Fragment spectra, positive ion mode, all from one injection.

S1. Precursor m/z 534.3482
89.0598 100 (C4H9O2+) / 133.0860 65 (C6H13O3+) / 177.1123 16 (C8H17O4+) / 211.1695 13 (C13H23O2+) / 135.1169 8 (C10H15+) / 87.0442 8 (C4H7O2+) / 193.1588 7 (C13H21O+) / 109.1012 5 (C8H13+) / 175.1483 4 (C13H19+) / 59.0497 4 (C3H7O+)
Best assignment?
C23H52NO12+; most likely C23H48O12 as [M+NH4]+. No structure assigned. Class: Organooxygen compounds. tR 149 s.
Chance of each structure for C23H48O12 [M+NH4]+: COCCOCCOCCOCCOCCOCCOCCOCCOCCOCCOCCO 13% | CC(O)COCCOCCOCCOCCOCCOCCOCCOCCOCCOCCO 4% | none of these 83%

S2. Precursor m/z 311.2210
125.0962 100 / 99.0442 32 (C5H7O2+) / 107.0856 31 (C8H11+) / 237.0914 26 / 189.1276 23 / 123.0805 22 / 71.0495 20 (C4H7O+) / 127.0755 19 (C7H11O2+ (C11H20O2 lost)) / 69.0339 19 (C4H5O+) / 127.1118 18 (C8H15O+ (C10H16O3 lost)) / 109.0649 18 (C7H9O+) / 119.0856 17 (C9H11+ (C9H20O4 lost)) / 109.1013 17 (C8H13+) / 165.1276 17 (C11H17O+ (C7H14O3 lost))
What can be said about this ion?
Tentatively the lipid FA 18:3;O2 (C18H30O4, [M+H]+). tR 149 s.

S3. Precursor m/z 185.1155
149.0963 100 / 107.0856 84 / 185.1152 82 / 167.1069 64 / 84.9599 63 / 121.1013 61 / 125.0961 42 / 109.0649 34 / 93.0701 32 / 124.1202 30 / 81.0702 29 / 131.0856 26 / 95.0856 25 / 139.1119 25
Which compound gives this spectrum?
By mass alone: 107.0856 C8H11+, 95.0856 C7H11+, 93.0701 C7H9+. Formula: undetermined. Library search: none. tR 150 s.

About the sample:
Organism or sample type: Homo sapiens
Instrument: Q Exactive
Study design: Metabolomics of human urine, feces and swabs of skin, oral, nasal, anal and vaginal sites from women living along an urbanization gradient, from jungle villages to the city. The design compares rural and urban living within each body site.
This injection: clinical group: healthy; material: arm skin; extract: ethanol-water (9:1); method: C18 positive ESI, Q Exactive
Project: Amerindians UrbanizationGradient
Keywords: feces, urine, skin, urban
MassIVE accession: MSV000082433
